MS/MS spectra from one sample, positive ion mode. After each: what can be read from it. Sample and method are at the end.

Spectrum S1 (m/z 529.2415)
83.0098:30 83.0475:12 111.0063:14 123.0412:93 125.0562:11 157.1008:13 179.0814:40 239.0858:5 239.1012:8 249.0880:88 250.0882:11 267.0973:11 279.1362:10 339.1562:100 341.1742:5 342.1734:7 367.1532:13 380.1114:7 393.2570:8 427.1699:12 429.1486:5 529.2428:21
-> Ion formula probably C27H38NaO9+. Confidence 0.57. RT 2.9 min.
Annotated peaks: m/z 529.2428 C27H38NaO9+ (precursor) | m/z 429.1486 C21H26NaO8+ (loss of C6H12O) | m/z 427.1699 C22H28NaO7+ (loss of C5H10O2) | m/z 367.1532 C20H24NaO5+ (loss of C7H14O4) | m/z 341.1742 C21H25O4+ (loss of C6H13NaO5) | m/z 267.0973 C15H16NaO3+ | m/z 249.0880 C15H14NaO2+ | m/z 239.0858 C19H11+ | m/z 157.1008 C12H13+ | m/z 125.0562 C5H10NaO2+ | m/z 123.0412 C5H8NaO2+ | m/z 111.0063 C5H3O3+ | m/z 83.0475 C3H8NaO+ | m/z 83.0098 C2H4NaO2+
Candidates for C27H38O9 [M+Na]+, with the chance of each: CC=C(C)C(=O)OC1C=C(C)C2C3OC(=O)C(C)(O)C3C(OC(=O)C(C)CC)CC(C)(OC(C)=O)C12, p=0.21 | none of these, p=0.79

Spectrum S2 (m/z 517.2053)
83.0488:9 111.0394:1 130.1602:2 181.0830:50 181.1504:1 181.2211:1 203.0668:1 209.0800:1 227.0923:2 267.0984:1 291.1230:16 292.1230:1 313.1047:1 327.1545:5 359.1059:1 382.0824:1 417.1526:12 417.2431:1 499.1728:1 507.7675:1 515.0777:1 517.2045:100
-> Likely formula C25H34O10 ([M+Na]+, ion C25H34NaO10+). Confidence 0.85. RT 3.0 min.
Annotated peaks: m/z 517.2045 C25H34NaO10+ (precursor) | m/z 327.1545 C18H24NaO4+ (loss of C7H10O6) | m/z 291.1230 C16H19O5+ | m/z 181.0830 C8H14NaO3+ | m/z 83.0488 C5H7O+
Candidates for C25H34O10 [M+Na]+, with the chance of each: CC=C(C)C(=O)OC(c1cc(OC)c2c(c1)OCO2)C(C)OC(=O)C(C)(O)C(C)OC(=O)CCC, p=0.48 | CC=C(C)C(=O)OC(c1cc(OC)c2c(c1)OCO2)C(C)OC(=O)C(O)C(C)OC(=O)CC(C)C, p=0.09 | COc1cc(C(OC(=O)C=C(C)C)C(C)OC(=O)C(O)C(C)OC(=O)CC(C)C)cc2c1OCO2, p=0.03 | none of these, p=0.40

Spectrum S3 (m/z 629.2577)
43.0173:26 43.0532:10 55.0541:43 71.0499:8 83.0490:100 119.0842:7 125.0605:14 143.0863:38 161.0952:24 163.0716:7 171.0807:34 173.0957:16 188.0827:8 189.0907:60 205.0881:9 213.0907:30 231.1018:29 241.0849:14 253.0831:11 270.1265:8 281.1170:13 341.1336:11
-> Ion formula probably C31H42NaO12+. A better scan would help confirm this. Confidence 0.77. RT 3.1 min.
Annotated peaks: m/z 281.1170 C18H17O3+ | m/z 253.0831 C14H14NaO3+ | m/z 241.0849 C15H13O3+ | m/z 231.1018 C14H15O3+ | m/z 213.0907 C14H13O2+ | m/z 189.0907 C12H13O2+ | m/z 173.0957 C12H13O+ | m/z 171.0807 C12H11O+ | m/z 163.0716 C8H12NaO2+ | m/z 161.0952 C11H13O+ | m/z 143.0863 C11H11+ | m/z 125.0605 C7H9O2+ | m/z 119.0842 C9H11+ | m/z 83.0490 C5H7O+ | m/z 71.0499 C4H7O+ | m/z 55.0541 C4H7+ | m/z 43.0532 C3H7+ | m/z 43.0173 C2H3O+

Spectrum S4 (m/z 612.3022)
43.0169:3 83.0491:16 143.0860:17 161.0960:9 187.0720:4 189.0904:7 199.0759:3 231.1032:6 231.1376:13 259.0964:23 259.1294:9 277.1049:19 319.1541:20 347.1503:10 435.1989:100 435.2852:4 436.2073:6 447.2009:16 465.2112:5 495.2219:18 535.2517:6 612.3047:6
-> [M+NH4]+ of C30H42O12, probably CC=C(C)C(=O)OC1C(C)=C2C(C1OC(=O)CCC)C(C)(OC(C)=O)CC(OC(=O)CCC)C1(O)C2OC(=O)C1(C)O. Confidence 0.71. RT 3.0 min.
Annotated peaks: m/z 612.3047 C30H46NO12+ (precursor) | m/z 535.2517 C28H39O10+ (loss of C2H7NO2) | m/z 495.2219 C25H35O10+ (loss of C5H11NO2) | m/z 465.2112 C24H33O9+ (loss of C6H13NO3) | m/z 447.2009 C24H31O8+ (loss of C6H15NO4) | m/z 435.1989 C23H31O8+ (loss of C7H15NO4) | m/z 347.1503 C19H23O6+ | m/z 319.1541 C18H23O5+ | m/z 277.1049 C15H17O5+ | m/z 259.0964 C15H15O4+ | m/z 231.1376 C15H19O2+ | m/z 189.0904 C12H13O2+ | m/z 161.0960 C11H13O+ | m/z 143.0860 C11H11+ | m/z 83.0491 C5H7O+ from *C(=O)C(C)=CC
Candidates for C30H42O12 [M+NH4]+, with the chance of each: CC=C(C)C(=O)OC1C(C)=C2C(C1OC(=O)CCC)C(C)(OC(C)=O)CC(OC(=O)CCC)C1(O)C2OC(=O)C1(C)O, p=0.71 | none of these, p=0.29

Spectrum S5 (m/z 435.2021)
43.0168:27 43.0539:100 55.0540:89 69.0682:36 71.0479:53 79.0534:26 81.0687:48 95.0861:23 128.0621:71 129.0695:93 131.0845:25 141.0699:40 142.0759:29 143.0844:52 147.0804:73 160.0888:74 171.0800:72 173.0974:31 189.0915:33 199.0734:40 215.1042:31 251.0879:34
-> Ion formula probably C23H31O8+. Confidence 0.57. RT 2.9 min.
Annotated peaks: m/z 189.0915 C12H13O2+ | m/z 171.0800 C12H11O+ | m/z 160.0888 C11H12O+• | m/z 147.0804 C10H11O+ | m/z 143.0844 C11H11+ | m/z 141.0699 C11H9+ | m/z 131.0845 C10H11+ | m/z 129.0695 C10H9+ | m/z 128.0621 C10H8+• | m/z 95.0861 C7H11+ | m/z 81.0687 C6H9+ | m/z 79.0534 C6H7+ | m/z 71.0479 C4H7O+ | m/z 55.0540 C4H7+ | m/z 43.0539 C3H7+ | m/z 43.0168 C2H3O+
Candidates for C23H30O8 [M+H]+, with the chance of each: Ethoxyisorolandrolide, C=C(C)C(=O)OC1CC(C)(O)CC(OC(C)=O)C=C(C)C=C2OC(=O)C(COCC)=C21, p=0.14 | C=C(C)C(=O)OC1CC(C)=CC(OC(C)=O)CC(C)(O)C=C2OC(=O)C(COCC)=C21, p=0.03 | none of these, p=0.83

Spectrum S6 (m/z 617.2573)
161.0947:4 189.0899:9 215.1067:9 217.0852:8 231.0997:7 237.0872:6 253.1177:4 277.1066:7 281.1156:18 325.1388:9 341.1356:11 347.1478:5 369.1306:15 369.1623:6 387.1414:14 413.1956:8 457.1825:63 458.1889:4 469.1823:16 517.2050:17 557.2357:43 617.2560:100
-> [M+Na]+ of C30H42O12, probably CC=C(C)C(=O)OC1C(C)=C2C(C1OC(=O)CCC)C(C)(OC(C)=O)CC(OC(=O)CCC)C1(O)C2OC(=O)C1(C)O. Confidence 0.70. RT 3.0 min.
Annotated peaks: m/z 617.2560 C30H42NaO12+ (precursor) | m/z 469.1823 C24H30NaO8+ (loss of C6H12O4) | m/z 325.1388 C18H22NaO4+ | m/z 277.1066 C15H17O5+ | m/z 253.1177 C15H18NaO2+ | m/z 237.0872 C14H14NaO2+ | m/z 217.0852 C13H13O3+ | m/z 215.1067 C14H15O2+ | m/z 189.0899 C12H13O2+ | m/z 161.0947 C11H13O+
Candidates for C30H42O12 [M+Na]+, with the chance of each: CC=C(C)C(=O)OC1C(C)=C2C(C1OC(=O)CCC)C(C)(OC(C)=O)CC(OC(=O)CCC)C1(O)C2OC(=O)C1(C)O, p=0.70 | none of these, p=0.30

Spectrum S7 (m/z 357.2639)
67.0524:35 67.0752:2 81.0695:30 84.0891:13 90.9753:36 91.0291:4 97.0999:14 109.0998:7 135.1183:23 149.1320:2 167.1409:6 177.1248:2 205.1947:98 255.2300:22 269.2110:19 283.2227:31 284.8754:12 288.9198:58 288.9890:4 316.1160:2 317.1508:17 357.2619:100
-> Ion formula probably C20H37O5+. RT 2.9 min.

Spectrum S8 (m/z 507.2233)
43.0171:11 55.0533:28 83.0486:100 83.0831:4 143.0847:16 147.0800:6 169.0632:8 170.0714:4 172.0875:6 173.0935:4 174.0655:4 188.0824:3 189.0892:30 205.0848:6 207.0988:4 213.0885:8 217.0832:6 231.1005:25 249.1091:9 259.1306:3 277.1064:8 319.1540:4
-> Likely formula C26H34O10 ([M+H]+, ion C26H35O10+). Confidence 0.84. RT 3.1 min.
Annotated peaks: m/z 277.1064 C15H17O5+ | m/z 231.1005 C14H15O3+ | m/z 205.0848 C12H13O3+ | m/z 189.0892 C12H13O2+ | m/z 169.0632 C12H9O+ | m/z 147.0800 C10H11O+ | m/z 143.0847 C11H11+ | m/z 83.0486 C5H7O+ | m/z 55.0533 C4H7+ | m/z 43.0171 C2H3O+

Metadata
Source: Thapsia garganica
Preparation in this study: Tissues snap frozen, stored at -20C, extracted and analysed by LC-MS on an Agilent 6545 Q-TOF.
Project: Thapsia Chemical Defense
Accession: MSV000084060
